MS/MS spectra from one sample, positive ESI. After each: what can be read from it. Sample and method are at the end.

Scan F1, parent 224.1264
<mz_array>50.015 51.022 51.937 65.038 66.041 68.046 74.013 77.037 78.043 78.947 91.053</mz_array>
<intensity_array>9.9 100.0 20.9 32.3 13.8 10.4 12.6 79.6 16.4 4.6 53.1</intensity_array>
<ann>"" "C4H3+" "" "C5H5+" "" "" "" "C6H5+" "" "" "C7H7+"</ann>
Call: Composition C12H18NO3+; not identified further. A better scan would help confirm this. Observed at 3 s.

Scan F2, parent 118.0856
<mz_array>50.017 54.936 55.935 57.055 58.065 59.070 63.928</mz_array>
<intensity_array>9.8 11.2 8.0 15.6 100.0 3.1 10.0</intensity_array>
<ann>"" "" "" "" "C3H8N+" "" ""</ann>
Call: Composition C5H12NO2+; not identified further. A better scan would help confirm this. Observed at 4 s.

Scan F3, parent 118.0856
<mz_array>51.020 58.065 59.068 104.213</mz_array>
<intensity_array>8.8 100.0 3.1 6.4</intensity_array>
<ann>"" "C3H8N+" "" ""</ann>
Call: Composition C5H12NO2+; not identified further. Observed at 7 s.

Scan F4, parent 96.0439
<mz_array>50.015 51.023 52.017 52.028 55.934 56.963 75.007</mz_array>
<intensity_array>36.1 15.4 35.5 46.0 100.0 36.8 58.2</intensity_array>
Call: Best ion formula, uncertain: C5H6NO+. Much of the strong signal is not assigned to this ion. Observed at 21 s.

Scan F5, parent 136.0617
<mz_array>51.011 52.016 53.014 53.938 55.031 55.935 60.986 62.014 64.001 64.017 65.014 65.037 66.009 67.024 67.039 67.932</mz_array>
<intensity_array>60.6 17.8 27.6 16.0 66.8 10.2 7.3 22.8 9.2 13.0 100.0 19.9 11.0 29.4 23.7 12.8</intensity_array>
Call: Composition C5H6N5+; not identified further. Much of the strong signal is not assigned to this ion. Observed at 30 s.

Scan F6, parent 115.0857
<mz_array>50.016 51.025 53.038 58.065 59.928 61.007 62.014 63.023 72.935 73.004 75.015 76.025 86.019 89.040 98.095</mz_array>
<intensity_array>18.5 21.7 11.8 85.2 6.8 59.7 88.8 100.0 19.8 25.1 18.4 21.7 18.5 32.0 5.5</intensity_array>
<ann>"" "" "C4H5+" "C3H8N+" "" "" "" "C5H3+" "" "" "" "" "" "" ""</ann>
Call: Best ion formula, uncertain: C5H11N2O+. Observed at 31 s.
Candidates for C5H10N2O [M+H]+, with the chance of each: 1,3-Dimethyl-2-imidazolidinone, CN1CCN(C)C1=O 22% | none of these 78%

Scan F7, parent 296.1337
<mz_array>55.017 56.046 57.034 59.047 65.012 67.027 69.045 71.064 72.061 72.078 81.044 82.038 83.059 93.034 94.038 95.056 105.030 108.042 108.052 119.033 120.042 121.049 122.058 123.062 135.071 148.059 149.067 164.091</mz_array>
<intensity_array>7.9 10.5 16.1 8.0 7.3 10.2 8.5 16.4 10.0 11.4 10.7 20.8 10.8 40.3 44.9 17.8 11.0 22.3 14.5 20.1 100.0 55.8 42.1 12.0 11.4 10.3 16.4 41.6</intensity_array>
<ann>"C3H3O+" "" "C3H5O+" "" "C3HN2+" "C3H3N2+" "C3H5N2+" "" "" "" "C4H5N2+" "" "C4H7N2+" "C6H5O+" "C4H4N3+" "" "C2H5N2O3+" "" "" "C4H7O4+" "" "" "" "" "" "C5H10NO4+" "" ""</ann>
Call: Likely N6,N6-Dimethyladenosine, CN(C)c1ncnc2c1ncn2C1OC(CO)C(O)C1O (C12H17N5O4, [M+H]+). Observed at 39 s.
Candidates for C12H17N5O4 [M+H]+, with the chance of each: N6,N6-Dimethyladenosine, CN(C)c1ncnc2c1ncn2C1OC(CO)C(O)C1O 74% | none of these 26%

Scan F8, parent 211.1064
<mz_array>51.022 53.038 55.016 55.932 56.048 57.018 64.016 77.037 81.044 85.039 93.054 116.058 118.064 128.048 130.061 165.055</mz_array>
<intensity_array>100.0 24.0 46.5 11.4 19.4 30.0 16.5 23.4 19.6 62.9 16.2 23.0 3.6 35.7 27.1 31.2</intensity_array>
<ann>"C4H3+" "C4H5+" "" "" "C3H6N+" "" "C4H2N+" "C6H5+" "C4H5N2+" "C3H5N2O+" "C3H9O3+" "" "" "C9H6N+" "" "C9H9O3+"</ann>
Call: Best ion formula, uncertain: C10H15N2O3+. A better scan would help confirm this. Observed at 42 s.

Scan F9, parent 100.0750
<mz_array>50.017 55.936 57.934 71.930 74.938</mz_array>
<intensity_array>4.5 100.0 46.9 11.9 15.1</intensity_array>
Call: Best ion formula, uncertain: C5H10NO+. Much of the strong signal is not assigned to this ion. Observed at 43 s.

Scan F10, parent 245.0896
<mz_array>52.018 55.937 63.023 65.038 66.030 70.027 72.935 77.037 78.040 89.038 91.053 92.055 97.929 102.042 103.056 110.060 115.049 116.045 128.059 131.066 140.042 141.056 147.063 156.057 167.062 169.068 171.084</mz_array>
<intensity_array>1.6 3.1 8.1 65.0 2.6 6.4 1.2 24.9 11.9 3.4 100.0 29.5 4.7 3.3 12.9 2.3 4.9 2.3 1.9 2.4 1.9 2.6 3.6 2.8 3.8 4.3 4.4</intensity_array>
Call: Low-mass fragments fit 70.027 C3H4NO+, 63.023 C5H3+. Ranked ion formulas (unconfirmed): C13H13N2O3+ 0.15. Observed at 50 s.

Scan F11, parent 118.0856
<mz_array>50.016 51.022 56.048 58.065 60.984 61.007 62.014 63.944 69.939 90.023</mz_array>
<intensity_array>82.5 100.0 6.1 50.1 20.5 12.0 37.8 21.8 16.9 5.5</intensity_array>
<ann>"" "C4H3+" "C3H6N+" "C3H8N+" "" "" "" "" "" ""</ann>
Call: Composition C5H12NO2+; not identified further. A better scan would help confirm this. Observed at 51 s.

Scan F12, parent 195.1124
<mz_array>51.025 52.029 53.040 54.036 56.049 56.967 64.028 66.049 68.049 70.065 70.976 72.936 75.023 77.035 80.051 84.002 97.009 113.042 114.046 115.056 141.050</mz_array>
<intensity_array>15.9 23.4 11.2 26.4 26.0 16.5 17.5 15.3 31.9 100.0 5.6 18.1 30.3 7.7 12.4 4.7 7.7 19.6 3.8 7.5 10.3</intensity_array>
<ann>"" "" "C4H5+" "" "C3H6N+" "" "" "" "C4H6N+" "C4H8N+" "" "" "" "" "" "" "" "" "" "" ""</ann>
Call: [M+H]+ of C10H14N2O2; a weak lead is O=C1C2CCCN2C(=O)C2CCCN12 or something close to it. A better scan would help confirm this. Observed at 52 s.
Candidates for C10H14N2O2 [M+H]+, with the chance of each: O=C1C2CCCN2C(=O)C2CCCN12 57% | C=CCC1NC(=O)C2CCCN2C1=O 4% | none of these 39%

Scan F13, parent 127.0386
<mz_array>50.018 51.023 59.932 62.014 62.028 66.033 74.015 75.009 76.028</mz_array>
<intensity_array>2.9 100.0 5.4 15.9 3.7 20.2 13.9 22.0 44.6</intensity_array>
<ann>"" "C4H3+" "" "" "" "" "" "" ""</ann>
Call: Best ion formula, uncertain: C6H7O3+. Observed at 53 s.

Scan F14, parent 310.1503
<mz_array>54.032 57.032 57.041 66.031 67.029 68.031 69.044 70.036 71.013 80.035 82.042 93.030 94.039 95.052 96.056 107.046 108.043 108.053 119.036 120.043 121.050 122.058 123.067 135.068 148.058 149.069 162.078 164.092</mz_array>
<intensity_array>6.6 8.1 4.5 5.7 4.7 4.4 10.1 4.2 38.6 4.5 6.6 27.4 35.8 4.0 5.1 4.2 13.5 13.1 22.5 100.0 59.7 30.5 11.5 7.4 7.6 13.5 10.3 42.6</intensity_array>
<ann>"C3H4N+" "C3H5O+" "" "" "C3H3N2+" "" "C3H5N2+" "" "C3H3O2+" "CH6NO3+" "" "" "C4H4N3+" "" "C4H6N3+" "C2H7N2O3+" "" "" "" "C7H6NO+" "" "" "C5H7N4+" "" "" "" "C7H8N5+" "C7H10N5+"</ann>
Call: [M+H]+ of C13H19N5O4; a weak lead is COC1C(CO)OC(n2cnc3c(N(C)C)ncnc32)C1O or something close to it. Observed at 54 s.
Candidates for C13H19N5O4 [M+H]+, with the chance of each: COC1C(CO)OC(n2cnc3c(N(C)C)ncnc32)C1O 14% | COC1C(O)C(CO)OC1n1cnc2c(N(C)C)ncnc21 5% | COCC1OC(n2cnc3c(N(C)C)ncnc32)C(O)C1O (in silico) 5% | none of these 76%

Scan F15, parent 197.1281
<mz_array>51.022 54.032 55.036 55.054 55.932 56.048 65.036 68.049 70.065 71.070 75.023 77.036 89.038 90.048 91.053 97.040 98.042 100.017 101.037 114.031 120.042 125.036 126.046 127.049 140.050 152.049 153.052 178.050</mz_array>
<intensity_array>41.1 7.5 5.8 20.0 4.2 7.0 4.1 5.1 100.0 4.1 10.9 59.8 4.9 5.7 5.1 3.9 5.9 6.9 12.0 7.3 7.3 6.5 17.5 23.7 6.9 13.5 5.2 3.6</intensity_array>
<ann>"C4H3+" "C3H4N+" "" "C4H7+" "" "" "" "C4H6N+" "C4H8N+" "" "" "" "C7H5+" "" "C7H7+" "" "" "" "C8H5+" "" "" "" "" "C5H7N2O2+" "" "" "" ""</ann>
Call: Best ion formula, uncertain: C10H17N2O2+. Observed at 60 s.

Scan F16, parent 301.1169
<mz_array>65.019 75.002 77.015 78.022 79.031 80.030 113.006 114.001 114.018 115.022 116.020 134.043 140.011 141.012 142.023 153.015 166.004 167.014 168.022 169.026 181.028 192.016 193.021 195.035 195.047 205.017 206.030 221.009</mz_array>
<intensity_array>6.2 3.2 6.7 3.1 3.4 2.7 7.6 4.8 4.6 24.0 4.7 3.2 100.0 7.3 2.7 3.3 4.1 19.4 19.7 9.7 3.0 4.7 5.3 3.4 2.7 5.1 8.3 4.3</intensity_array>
<ann>"" "" "" "" "" "" "" "" "C4H4NO3+" "" "" "" "" "" "" "" "" "" "" "" "" "" "" "" "" "" "" ""</ann>
Call: Likely formula C16H16N2O4 ([M+H]+, ion C16H17N2O4+). A better scan would help confirm this. Observed at 63 s.
Candidates for C16H16N2O4 [M+H]+, with the chance of each: 3,4,5-trihydroxy-1-(9H-pyrido[3,4-b]indol-1-yl)pentan-1-one, O=C(CC(O)C(O)CO)c1nccc2c1[nH]c1ccccc12 42% | none of these 58%

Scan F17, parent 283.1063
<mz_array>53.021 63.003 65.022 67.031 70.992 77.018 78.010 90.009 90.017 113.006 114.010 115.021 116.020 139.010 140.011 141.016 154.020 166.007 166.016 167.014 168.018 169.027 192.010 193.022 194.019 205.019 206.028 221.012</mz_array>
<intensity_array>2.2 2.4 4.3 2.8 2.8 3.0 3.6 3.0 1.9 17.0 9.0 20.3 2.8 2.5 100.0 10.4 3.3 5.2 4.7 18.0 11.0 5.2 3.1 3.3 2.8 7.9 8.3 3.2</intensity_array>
<ann>"" "" "CH5O3+" "" "" "" "" "" "" "" "" "" "" "" "" "" "" "" "" "" "" "" "" "" "" "" "" ""</ann>
Call: Likely formula C16H14N2O3 ([M+H]+, ion C16H15N2O3+). A better scan would help confirm this. Observed at 64 s.

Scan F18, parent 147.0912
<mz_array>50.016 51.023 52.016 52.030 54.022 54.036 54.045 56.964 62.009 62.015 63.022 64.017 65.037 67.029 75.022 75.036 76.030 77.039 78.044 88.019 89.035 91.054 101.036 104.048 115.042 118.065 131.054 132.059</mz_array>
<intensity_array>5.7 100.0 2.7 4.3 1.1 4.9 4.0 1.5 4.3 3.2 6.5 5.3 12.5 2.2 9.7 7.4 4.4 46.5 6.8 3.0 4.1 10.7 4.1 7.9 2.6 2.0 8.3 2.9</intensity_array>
<ann>"" "C4H3+" "" "" "" "" "" "" "" "" "C5H3+" "C4H2N+" "C5H5+" "" "" "" "" "C6H5+ phenyl" "" "" "" "C7H7+" "" "C7H6N+" "" "" "" ""</ann>
Call: Likely Dimethylbenzimidazole, Cc1cc2nc[nH]c2cc1C (C9H10N2, [M+H]+). Observed at 66 s.
Candidates for C9H10N2 [M+H]+, with the chance of each: Dimethylbenzimidazole, Cc1cc2nc[nH]c2cc1C 71% | none of these 29%

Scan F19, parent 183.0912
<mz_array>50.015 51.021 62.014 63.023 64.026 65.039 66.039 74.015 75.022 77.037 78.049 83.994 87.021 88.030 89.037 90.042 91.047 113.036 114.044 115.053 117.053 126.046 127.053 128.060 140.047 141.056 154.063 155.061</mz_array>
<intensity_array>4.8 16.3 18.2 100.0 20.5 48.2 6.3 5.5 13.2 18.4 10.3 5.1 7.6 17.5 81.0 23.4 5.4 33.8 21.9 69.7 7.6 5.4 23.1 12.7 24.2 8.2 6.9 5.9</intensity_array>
<ann>"" "C4H3+" "" "C5H3+" "" "C5H5+" "" "" "" "C6H5+" "" "" "" "" "C7H5+" "" "" "" "" "C9H7+" "" "" "C10H7+" "" "C10H6N+" "" "" "C10H7N2+"</ann>
Call: Tentatively Harman, Cc1nccc2c1[nH]c1ccccc12 (C12H10N2, [M+H]+). Observed at 66 s.
Candidates for C12H10N2 [M+H]+, with the chance of each: Harman, Cc1nccc2c1[nH]c1ccccc12 53% | Marinoquinoline A, Cc1nc2ccccc2c2cc[nH]c12 3% | none of these 44%

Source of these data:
Source: Antarctic bacteria
MS platform: Agilent QTOF
This injection: medium: IMA
Dataset: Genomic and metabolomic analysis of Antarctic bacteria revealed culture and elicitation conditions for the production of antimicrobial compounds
